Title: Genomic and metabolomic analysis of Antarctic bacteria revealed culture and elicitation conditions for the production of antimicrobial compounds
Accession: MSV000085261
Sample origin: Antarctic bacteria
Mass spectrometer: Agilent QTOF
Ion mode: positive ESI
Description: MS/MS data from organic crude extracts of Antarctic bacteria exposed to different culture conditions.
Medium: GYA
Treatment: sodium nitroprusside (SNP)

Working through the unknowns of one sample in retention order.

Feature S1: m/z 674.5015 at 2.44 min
	57.0672;25
	89.0579;100 [C4H9O2+]
	90.0601;15
	133.0829;76
	177.1098;21 [C8H17O4+]
	221.1343;19
	287.2549;30 [C17H35O3+]
	657.4742;34 [C33H69O12+ loss of NH3]
	658.4869;30
	674.5011;95 [C33H72NO12+ precursor]
Annotation?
Likely formula C33H68O12 ([M+NH4]+, ion C33H72NO12+). Likely class: Organooxygen compounds. Confidence 0.89.
Possible structures for C33H68O12 [M+NH4]+ (probability): CCCCCCCCCCCOCCOCCOCCOCCOCCOCCOCCOCCOCCOCCOCCO, p=35% | other, p=65%

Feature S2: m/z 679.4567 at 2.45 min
	189.0324;9
	201.1325;7
	219.0904;9
	237.1585;11
	247.0977;9 [C14H15O4+]
	345.1668;9
	386.1791;9
	423.1947;4
	609.1151;3
	679.4557;100 [C33H68NaO12+ precursor]
What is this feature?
Likely formula C33H68O12 ([M+Na]+, ion C33H68NaO12+). Likely class: Organooxygen compounds. Another ion of the same compound would help confirm this. Confidence 0.90.

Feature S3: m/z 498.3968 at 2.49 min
	57.0678;17
	71.0856;45 [C5H11+]
	85.0986;34
	89.0589;100 [C4H9O2+]
	133.0845;100 [C6H13O3+]
	177.1100;38 [C8H17O4+]
	243.2289;14 [C15H31O2+]
	327.1990;16 [C14H31O8+]
	481.3701;25 [C25H53O8+ loss of NH3]
	482.3717;15 [C24H52NO8+ loss of CH4]
Best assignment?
Tentatively CCCCCCCCCCCOCCOCCOCCOCCOCCOCCOCCO or a related isomer (C25H52O8, [M+NH4]+). Confidence 0.53.
Possible structures for C25H52O8 [M+NH4]+ (probability): CCCCCCCCCCCOCCOCCOCCOCCOCCOCCOCCO, p=53% | other, p=47%
